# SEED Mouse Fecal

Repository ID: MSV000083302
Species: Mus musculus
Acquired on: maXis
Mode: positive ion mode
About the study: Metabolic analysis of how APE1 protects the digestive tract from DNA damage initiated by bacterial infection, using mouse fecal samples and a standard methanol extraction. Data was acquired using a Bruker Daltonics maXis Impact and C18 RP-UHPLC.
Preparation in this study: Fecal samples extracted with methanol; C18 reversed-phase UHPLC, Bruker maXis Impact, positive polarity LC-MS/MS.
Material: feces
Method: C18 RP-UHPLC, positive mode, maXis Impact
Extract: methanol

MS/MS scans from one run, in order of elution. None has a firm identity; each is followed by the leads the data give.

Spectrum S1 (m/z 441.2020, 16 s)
Very strong, over 50%: m/z 177.0547 [C10H9O3+ feruloyl acylium]
Strong, 15 to 50%: m/z 145.0280 [C9H5O2+]
Medium, 4 to 15%: m/z 178.0576; 265.1544 [C14H21N2O3+ (piece *NCCCCNC(=O)C=Cc1ccc(O)c(OC)c1)]; 149.0959 [C10H13O+]; 114.0663; 250.1435 [C14H20NO3+ (piece *CCCCNC(=O)C=Cc1ccc(O)c(OC)c1)]; 117.0331 [C8H5O+]; 147.0437 [C9H7O2+ coumaroyl acylium]; 146.0314; 130.0861 [C6H12NO2+]; 76.0760 [C3H10NO+]; 132.1020 [C6H14NO2+]; 206.1180 [C12H16NO2+]
[M+H]+ of C24H28N2O6, probably Diferuloyl putrescine, COc1cc(C=CC(=O)NCCCCNC(=O)C=Cc2ccc(O)c(OC)c2)ccc1O.
Candidates for C24H28N2O6 [M+H]+, with the chance of each: Diferuloyl putrescine, COc1cc(C=CC(=O)NCCCCNC(=O)C=Cc2ccc(O)c(OC)c2)ccc1O 80%; none of these 20%

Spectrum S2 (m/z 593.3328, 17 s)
Very strong, over 50%: m/z 180.1018 [C10H14NO2+]; 343.1653 [C19H23N2O4+]; 303.1700 [C17H23N2O3+]
Strong, 15 to 50%: m/z 344.1712
Medium, 4 to 15%: m/z 591.3187; 468.2486 [C26H34N3O5+]; 181.1050; 304.1731; 593.3318 [precursor]; 345.1754; 466.2334 [C26H32N3O5+]; 467.2415 [C28H35O6+]; 469.2538; 124.0754 [C7H10NO+]
[M+H]+ of C33H44N4O6; best candidate, uncertain: Urobilinogen, CCC1=C(C)C(Cc2[nH]c(Cc3[nH]c(CC4NC(=O)C(C)=C4CC)c(C)c3CCC(=O)O)c(CCC(=O)O)c2C)NC1=O. Likely class: Tetrapyrroles and derivatives.
Candidates for C33H44N4O6 [M+H]+, with the chance of each: Urobilinogen, CCC1=C(C)C(Cc2[nH]c(Cc3[nH]c(CC4NC(=O)C(C)=C4CC)c(C)c3CCC(=O)O)c(CCC(=O)O)c2C)NC1=O 63%; CCC1=C(C)C(Cc2[nH]c(Cc3[nH]c(CC4NC(=O)C(CC)=C4C)c(C)c3CCC(=O)O)c(CCC(=O)O)c2C)NC1=O 6%; none of these 31%

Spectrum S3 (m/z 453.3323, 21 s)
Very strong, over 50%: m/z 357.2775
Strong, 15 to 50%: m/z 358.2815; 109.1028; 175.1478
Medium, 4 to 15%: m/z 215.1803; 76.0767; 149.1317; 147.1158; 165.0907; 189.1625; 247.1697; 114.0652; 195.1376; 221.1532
Small ions: 114.0652 C4H8N3O+, 76.0767 C3H10NO+. Formula candidates: C25H45N2O5+ (86% of fragment height). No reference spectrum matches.

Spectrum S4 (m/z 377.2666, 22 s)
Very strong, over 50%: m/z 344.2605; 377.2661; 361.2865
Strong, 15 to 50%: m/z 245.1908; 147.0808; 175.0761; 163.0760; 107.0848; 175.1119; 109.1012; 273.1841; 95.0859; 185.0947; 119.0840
Small ions: 109.1012 C8H13+, 95.0859 C7H11+. Formula: undetermined. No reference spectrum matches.

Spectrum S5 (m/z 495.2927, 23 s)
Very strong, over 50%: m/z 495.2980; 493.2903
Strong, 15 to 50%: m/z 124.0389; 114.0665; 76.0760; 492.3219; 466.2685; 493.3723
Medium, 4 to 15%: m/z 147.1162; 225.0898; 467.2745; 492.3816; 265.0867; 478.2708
Small ions: 76.0760 C3H10NO+. Formula: undetermined. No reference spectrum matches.

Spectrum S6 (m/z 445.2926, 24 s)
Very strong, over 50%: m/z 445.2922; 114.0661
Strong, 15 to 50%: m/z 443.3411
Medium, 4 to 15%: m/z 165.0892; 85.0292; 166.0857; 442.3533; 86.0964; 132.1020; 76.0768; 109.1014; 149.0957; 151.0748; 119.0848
Small ions: 109.1014 C8H13+, 86.0964 C5H12N+, 85.0292 C4H5O2+, 76.0768 C3H10NO+. Formula: undetermined. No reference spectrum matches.

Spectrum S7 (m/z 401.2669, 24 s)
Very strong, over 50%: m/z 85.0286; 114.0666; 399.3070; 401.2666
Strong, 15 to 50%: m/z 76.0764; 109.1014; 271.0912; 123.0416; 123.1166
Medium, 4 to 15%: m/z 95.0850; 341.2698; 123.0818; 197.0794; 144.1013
Small ions: 123.0818 C8H11O+, 109.1014 C8H13+, 85.0286 C4H5O2+, 76.0764 C3H10NO+. Formula: undetermined. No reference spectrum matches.

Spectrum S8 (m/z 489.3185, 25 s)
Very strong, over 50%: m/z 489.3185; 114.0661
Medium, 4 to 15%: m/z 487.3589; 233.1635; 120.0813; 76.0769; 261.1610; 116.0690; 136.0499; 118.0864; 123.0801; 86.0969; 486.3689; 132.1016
Small ions: 120.0813 C8H10N+, 118.0864 C5H12NO2+, 86.0969 C5H12N+, 76.0769 C3H10NO+. Formula: undetermined. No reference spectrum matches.

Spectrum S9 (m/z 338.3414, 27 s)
Very strong, over 50%: m/z 162.0549
Strong, 15 to 50%: m/z 112.0504; 97.1003 [C7H13+]; 107.0853 [C8H11+]; 135.1181 [C10H15+]; 121.1016 [C9H13+]; 114.0903 [C6H12NO+]; 111.0811 [C7H11O+]; 338.3401 [precursor]
Medium, 4 to 15%: m/z 83.0861 [C6H11+]; 100.0763 [C5H10NO+]; 95.0855 [C7H11+]; 149.1323 [C11H17+]; 303.3029 [C22H39+ (loss of H2O + NH3)]
Best ion formula, uncertain: C22H44NO+.

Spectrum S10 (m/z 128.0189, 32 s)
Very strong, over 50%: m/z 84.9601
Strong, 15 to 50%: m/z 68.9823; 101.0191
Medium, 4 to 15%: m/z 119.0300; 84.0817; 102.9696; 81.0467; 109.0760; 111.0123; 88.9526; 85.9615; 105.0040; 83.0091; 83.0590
Reads as inorganic or metal-containing ion.

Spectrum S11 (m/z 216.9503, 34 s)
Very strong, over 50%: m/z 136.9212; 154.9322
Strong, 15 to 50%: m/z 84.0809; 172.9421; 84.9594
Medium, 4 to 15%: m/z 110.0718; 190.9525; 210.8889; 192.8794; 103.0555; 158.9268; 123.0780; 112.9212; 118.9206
Formula: undetermined. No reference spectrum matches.

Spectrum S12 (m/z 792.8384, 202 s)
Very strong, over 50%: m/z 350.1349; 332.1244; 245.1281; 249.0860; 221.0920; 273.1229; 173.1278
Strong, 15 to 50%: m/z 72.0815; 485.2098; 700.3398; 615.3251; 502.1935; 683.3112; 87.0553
Small ions: 87.0553 C3H7N2O+, 72.0815 C4H10N+. Formula: undetermined. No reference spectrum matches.

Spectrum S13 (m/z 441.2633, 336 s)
Very strong, over 50%: m/z 155.0104 [C3H8O5P+]; 299.2579 [C18H35O3+]
Strong, 15 to 50%: m/z 98.9831 [H4O4P+]; 300.2614; 123.0411
Medium, 4 to 15%: m/z 181.0851; 197.0780; 95.0850 [C7H11+]; 153.0530; 209.1126; 157.0139; 109.0992; 179.0620; 121.1028
Best ion formula, uncertain: C20H42O8P+.

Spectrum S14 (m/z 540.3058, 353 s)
Very strong, over 50%: m/z 481.2319 [C23H39NaO7P+ (loss of C3H9N)]
Strong, 15 to 50%: m/z 482.2371; 104.1062 [C5H14NO+]; 184.0729; 146.9814 [C2H5NaO4P+]; 540.3074 [precursor]
Medium, 4 to 15%: m/z 335.2597 [C21H35O3+]; 181.0806; 235.1311 [C12H20NaO3+]; 86.0962 [C5H12N+]; 336.2625; 295.1532; 251.1266; 223.0937 [C10H16NaO4+]
Probably LPC 18:3, C26H48NO7P, as [M+Na]+.

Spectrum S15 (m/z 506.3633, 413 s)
Very strong, over 50%: m/z 184.0735 [C5H15NO4P+]; 104.1075 [C5H14NO+]; 506.3598 [precursor]
Strong, 15 to 50%: m/z 125.0005 [C2H6O4P+]; 86.0970 [C5H12N+]; 240.0981 [C8H19NO5P+]; 181.0256 [C5H10O5P+]
Medium, 4 to 15%: m/z 166.0621 [C5H13NO3P+]; 197.0772; 123.0841; 223.0948; 193.0854 [C11H13O3+]; 123.0428
Tentatively the lipid LPC O-18:2 (C26H52NO6P, [M+H]+).

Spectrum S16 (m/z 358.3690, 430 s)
Very strong, over 50%: m/z 358.3689 [precursor]
Strong, 15 to 50%: m/z 340.3558 [C22H46NO+ (loss of H2O)]
Medium, 4 to 15%: m/z 106.0857 [C4H12NO2+]; 123.0763
Composition C22H48NO2+; not identified further.
Candidates for C22H44O2 [M+NH4]+, with the chance of each: behenic-acid, CCCCCCCCCCCCCCCCCCCCCC(=O)O 27%; none of these 73%

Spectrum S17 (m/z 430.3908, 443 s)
Very strong, over 50%: m/z 311.2954 [C20H39O2+]
Strong, 15 to 50%: m/z 312.3001
Medium, 4 to 15%: m/z 430.3904 [precursor]; 313.3000; 158.9641; 226.9503
[M]+ of C25H52NO4; a weak lead is bis(2-hydroxyethyl)-methyl-(2-octadecanoyloxyethyl)azanium, CCCCCCCCCCCCCCCCCC(=O)OCC[N+](C)(CCO)CCO or something close to it.
Candidates, with the chance of each: bis(2-hydroxyethyl)-methyl-(2-octadecanoyloxyethyl)azanium, CCCCCCCCCCCCCCCCCC(=O)OCC[N+](C)(CCO)CCO as [M]+ 60%; 2-(2-prop-2-enoxyethoxy)ethyl octadecanoate, C=CCOCCOCCOC(=O)CCCCCCCCCCCCCCCCC as [M+NH4]+ 4%; 2-[2-[2-(methylamino)ethoxy]ethoxy]ethyl octadecanoate, CCCCCCCCCCCCCCCCCC(=O)OCCOCCOCCNC as [M+H]+ 3%; none of these 33%

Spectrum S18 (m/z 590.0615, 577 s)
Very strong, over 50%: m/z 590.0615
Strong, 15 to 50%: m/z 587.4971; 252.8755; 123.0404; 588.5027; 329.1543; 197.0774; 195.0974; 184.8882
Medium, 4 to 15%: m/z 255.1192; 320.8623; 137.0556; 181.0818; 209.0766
Reads as inorganic or metal-containing ion. A better scan would help confirm this.

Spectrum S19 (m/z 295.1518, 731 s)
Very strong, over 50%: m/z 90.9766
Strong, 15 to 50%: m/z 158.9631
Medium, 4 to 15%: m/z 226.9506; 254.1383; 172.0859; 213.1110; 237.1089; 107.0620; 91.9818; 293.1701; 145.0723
Reads as inorganic or metal-containing ion.
